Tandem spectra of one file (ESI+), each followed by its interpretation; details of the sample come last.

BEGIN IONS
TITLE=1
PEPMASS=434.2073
130.0635 2
134.0589 13 C8H8NO+
145.0730 2
146.0591 5 C9H8NO+
147.0562 3
155.0585 18 C10H7N2+
156.0652 6 C7H10NO3+
157.0734 4
161.0701 8 C9H9N2O+
165.0770 5
166.0848 11 C9H12NO2+
173.0699 8 C10H9N2O+
182.0477 5
183.0544 100 C11H7N2O+
184.0577 14
185.0677 3
189.0648 4 C10H9N2O2+
192.0644 19 C10H10NO3+
199.0493 11 C11H7N2O2+
199.0865 3
200.0551 6
204.0650 3
223.1230 3
225.1364 3
241.1338 7 C15H17N2O+
349.1384 3
365.1377 10
366.1404 4
END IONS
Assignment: Best ion formula, uncertain: C25H28N3O4+. Confidence 0.58. Retention time: 229 s.
Chance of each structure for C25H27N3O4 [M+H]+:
  CCCC(=O)CC1C(=O)C(=C2Cc3ccccc3N2)C(=N)N1c1cc(OC)cc(OC)c1: 20%
  COc1cc(OC)cc(N2C(=N)C(=C3Cc4ccccc4N3)C(=O)C2CCCC(C)=O)c1: 12%
  something else: 68%

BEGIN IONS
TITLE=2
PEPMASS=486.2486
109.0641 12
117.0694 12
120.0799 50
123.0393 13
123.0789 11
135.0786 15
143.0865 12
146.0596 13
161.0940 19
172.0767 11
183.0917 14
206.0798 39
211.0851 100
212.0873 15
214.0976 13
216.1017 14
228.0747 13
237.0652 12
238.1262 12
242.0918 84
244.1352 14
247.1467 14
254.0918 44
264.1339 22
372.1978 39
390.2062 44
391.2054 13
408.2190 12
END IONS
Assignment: Fragments with one fitting formula: 120.0799 C8H10N+, 117.0694 C9H9+. Retention time: 229 s.

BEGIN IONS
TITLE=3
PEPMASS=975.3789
199.0845 3
211.0858 95 C13H11N2O+
212.0886 14
228.0760 48 C12H10N3O2+
229.0784 7
240.0766 4
438.1562 100
439.1591 26
440.1610 4
458.2556 14
459.2587 5
470.1843 3
510.1749 2
511.1780 2
END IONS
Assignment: Likely formula C26H25N5O5 ([2M+H]+, ion C52H51N10O10+). This ion alone may not settle the call. Confidence 0.74. Retention time: 232 s.

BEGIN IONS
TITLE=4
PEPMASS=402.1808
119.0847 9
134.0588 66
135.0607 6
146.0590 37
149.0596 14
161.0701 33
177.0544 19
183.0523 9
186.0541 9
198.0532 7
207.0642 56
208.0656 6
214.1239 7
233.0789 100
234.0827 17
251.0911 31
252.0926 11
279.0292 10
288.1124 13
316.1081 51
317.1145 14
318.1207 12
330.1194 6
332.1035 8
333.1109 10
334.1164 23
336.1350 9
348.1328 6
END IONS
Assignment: Ranked ion formulas (unconfirmed): C24H24N3O3+ 0.54. Top candidate: [M+H]+ of C24H23N3O3. If C24H24N3O3+: main product ions: 348.1328 C20H18N3O3+, 334.1164 C19H16N3O3+, 332.1035 C19H14N3O3+, 318.1207 C19H16N3O2+, 288.1124 C18H14N3O+, 198.0532 C12H8NO2+, 186.0541 C11H8NO2+, 177.0544 C10H9O3+, 161.0701 C9H9N2O+, 149.0596 C9H9O2+, 146.0590 C9H8NO+, 134.0588 C8H8NO+, 119.0847 C9H11+. Neutral losses: C5H8 to 334.1164. Retention time: 232 s.

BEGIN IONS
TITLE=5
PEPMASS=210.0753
80.0481 8 C5H6N+
92.0480 7 C6H6N+
93.0557 7
96.0432 23 C5H6NO+
107.0108 8
107.0355 7
108.0427 17 C6H6NO+
110.0597 20 C6H8NO+
119.0340 7 C4H7O4+
124.0383 71 C6H6NO2+
129.0675 7
134.0228 100 C7H4NO2+
135.0256 8
137.0476 11 C7H7NO2+•
138.0546 41 C7H8NO2+
139.0612 19 C7H9NO2+•
147.0293 9
149.0461 15 C8H7NO2+•
150.0541 34 C8H8NO2+
152.0343 70 C7H6NO3+
166.0496 23 C8H8NO3+
167.0569 32 C8H9NO3+•
168.0670 15
176.0333 8 C9H6NO3+
177.0407 31 C9H7NO3+•
183.0908 32
195.0528 13 C9H9NO4+•
210.0771 12 precursor
END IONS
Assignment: Best ion formula, uncertain: C10H12NO4+. Confidence 0.84. Retention time: 243 s.

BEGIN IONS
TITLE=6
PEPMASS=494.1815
183.0907 10 C12H11N2+
211.0855 84 C13H11N2O+
212.0888 12
214.0965 5 C12H12N3O+
242.0916 100 C13H12N3O2+
243.0948 15
253.0973 2
254.0918 35 C14H12N3O2+
255.0951 6
406.1647 2
434.1609 6 C26H20N5O2+
452.1717 12 C26H22N5O3+
453.1750 4
END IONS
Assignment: Best ion formula, uncertain: C28H24N5O4+. Class: Diazanaphthalenes. Confidence 0.73. Retention time: 246 s.

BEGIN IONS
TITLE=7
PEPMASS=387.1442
130.0635 10 C9H8N+
146.0590 17 C9H8NO+
158.0591 7 C10H8NO+
171.0534 3
173.0713 3
183.0553 3
185.0699 3
212.0818 18 C12H10N3O+
213.0862 11
214.0965 18 C12H12N3O+
223.0841 3
226.0965 19 C13H12N3O+
227.1037 6
240.0752 4 C13H10N3O2+
242.0911 100 C13H12N3O2+
243.0943 14
252.0761 6 C14H10N3O2+
254.0914 89 C14H12N3O2+
255.0965 30
256.0982 3
312.1122 15 C20H14N3O+
313.1169 3
341.1380 11 C21H17N4O+
342.1479 3
367.1181 10
369.1343 39 C22H17N4O2+
370.1370 8
387.1435 6 precursor
END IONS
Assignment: Best ion formula, uncertain: C22H19N4O3+. Confidence 0.60. Retention time: 247 s.

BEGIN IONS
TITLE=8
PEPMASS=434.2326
91.0533 10 C7H7+
95.0845 4 C7H11+
105.0693 4 C8H9+
106.0638 6 C7H8N+
120.0796 18 C8H10N+
135.0793 8 C9H11O+
143.0843 11 C11H11+
145.1010 8 C11H13+
146.0596 4
147.0789 5 C10H11O+
149.0839 8
155.0840 8 C12H11+
171.0797 6 C12H11O+
195.1163 23 C15H15+
196.1198 4
197.1317 16 C15H17+
207.0644 28 C11H11O4+
208.0679 7
212.1428 28 C15H18N+
213.1468 3
223.1105 6 C16H15O+
240.1379 100 C16H18NO+
241.1409 14
251.1413 4 C18H19O+
290.1539 7 C20H20NO+
374.2101 5 C25H28NO2+
431.2430 17
432.2473 12
END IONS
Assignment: Best ion formula, uncertain: C27H32NO4+. A better scan would help confirm this. Confidence 0.75. Retention time: 251 s.

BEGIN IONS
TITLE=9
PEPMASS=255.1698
71.0718 3
72.0798 31 C4H10N+
73.0813 3
86.0958 100 C5H12N+
87.0997 6
114.0906 46 C6H12NO+
115.0926 3
137.0954 4
139.0732 2
142.0838 3
165.0519 3
235.0844 4
END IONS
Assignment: Best ion formula, uncertain: C13H23N2O3+. Confidence 0.78. Retention time: 256 s.

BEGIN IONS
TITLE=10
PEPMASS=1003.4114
211.0858 10 C13H11N2O+
242.0920 48 C13H12N3O2+
243.0947 9
254.0924 15 C14H12N3O2+
255.0956 3
434.1644 2
452.1722 100
453.1758 31
454.1778 5
END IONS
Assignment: Likely formula C27H27N5O5 ([2M+H]+, ion C54H55N10O10+). This ion alone may not settle the call. Confidence 0.80. Retention time: 256 s.

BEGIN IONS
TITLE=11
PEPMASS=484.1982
135.0792 7 C9H11O+
144.0434 6 C9H6NO+
158.0586 8 C10H8NO+
171.0795 8 C12H11O+
193.0849 8 C11H13O3+
195.1007 6 C11H15O3+
210.0542 8 C13H8NO2+
211.0852 34 C13H11N2O+
217.0850 10 C13H13O3+
235.0951 17
237.1051 7
242.0920 38 C13H12N3O2+
247.0235 15
247.1476 11 C19H19+
254.0918 19 C14H12N3O2+
264.1386 10 C18H18NO+
265.0349 9
278.1517 8 C19H20NO+
290.1528 7 C20H20NO+
313.0971 7 C20H13N2O2+
320.2023 5
357.0862 13 C21H13N2O4+
367.1094 6
407.1473 42 C25H19N4O2+
408.1517 13
453.1546 100 C26H21N4O4+
454.1589 26
471.1704 6
END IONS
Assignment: Best ion formula, uncertain: C27H26N5O4+. A better scan would help confirm this. Confidence 0.77. Retention time: 258 s.

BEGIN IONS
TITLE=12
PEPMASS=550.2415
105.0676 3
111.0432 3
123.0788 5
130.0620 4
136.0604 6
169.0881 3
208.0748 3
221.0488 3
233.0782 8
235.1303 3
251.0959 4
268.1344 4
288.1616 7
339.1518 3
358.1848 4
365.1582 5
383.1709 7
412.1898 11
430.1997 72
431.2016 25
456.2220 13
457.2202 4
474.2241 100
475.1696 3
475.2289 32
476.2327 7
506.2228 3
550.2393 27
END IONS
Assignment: Ranked ion formulas (unconfirmed): C24H41NO11P+ 0.08. Retention time: 259 s.

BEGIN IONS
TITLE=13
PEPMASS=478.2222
91.0532 62 C7H7+
120.0804 57 C8H10N+
125.0585 64 C7H9O2+
131.0841 31 C10H11+
135.0792 20 C9H11O+
143.0846 25 C11H11+
145.1001 25 C11H13+
146.0591 26 C9H8NO+
149.0939 25
159.0793 41 C11H11O+
171.1159 21 C13H15+
172.0758 21 C11H10NO+
177.0908 26 C11H13O2+
186.1272 40 C13H16N+
195.1154 36 C15H15+
212.0675 28 C10H12O5+•
224.1060 21 C15H14NO+
238.1215 21 C16H16NO+
240.1382 52 C16H18NO+
247.1476 30 C19H19+
250.1228 26 C17H16NO+
252.1388 25 C17H18NO+
258.1486 41 C16H20NO2+
264.1382 35 C18H18NO+
287.1612 48 C18H23O3+
290.1532 30 C20H20NO+
308.1648 22 C20H22NO2+
476.2414 100
END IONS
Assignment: The ion is C28H32NO6+. Confidence 1.00. Retention time: 261 s.

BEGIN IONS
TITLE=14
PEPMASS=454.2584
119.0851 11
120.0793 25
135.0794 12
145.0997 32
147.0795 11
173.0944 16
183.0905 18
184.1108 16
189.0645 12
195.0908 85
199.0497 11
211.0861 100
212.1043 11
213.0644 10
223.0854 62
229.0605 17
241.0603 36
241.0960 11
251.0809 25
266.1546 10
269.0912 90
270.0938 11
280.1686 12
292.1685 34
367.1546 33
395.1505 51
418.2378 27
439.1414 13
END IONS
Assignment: Neutral losses: 2 H2O to 418.2378. Fragments with one fitting formula: 119.0851 C9H11+. Retention time: 263 s.

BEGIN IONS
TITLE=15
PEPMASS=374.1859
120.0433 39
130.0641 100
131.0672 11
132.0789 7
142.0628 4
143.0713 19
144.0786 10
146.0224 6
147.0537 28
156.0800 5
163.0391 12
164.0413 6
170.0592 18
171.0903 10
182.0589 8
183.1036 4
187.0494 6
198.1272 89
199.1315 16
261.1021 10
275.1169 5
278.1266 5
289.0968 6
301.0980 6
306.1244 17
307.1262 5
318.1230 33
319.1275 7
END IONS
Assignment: Neutral losses: C4H8 to 318.1230, C5H8 to 306.1244. Retention time: 264 s.

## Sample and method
Organism: Aspergillus terreus
MS platform: impact HD
Preparation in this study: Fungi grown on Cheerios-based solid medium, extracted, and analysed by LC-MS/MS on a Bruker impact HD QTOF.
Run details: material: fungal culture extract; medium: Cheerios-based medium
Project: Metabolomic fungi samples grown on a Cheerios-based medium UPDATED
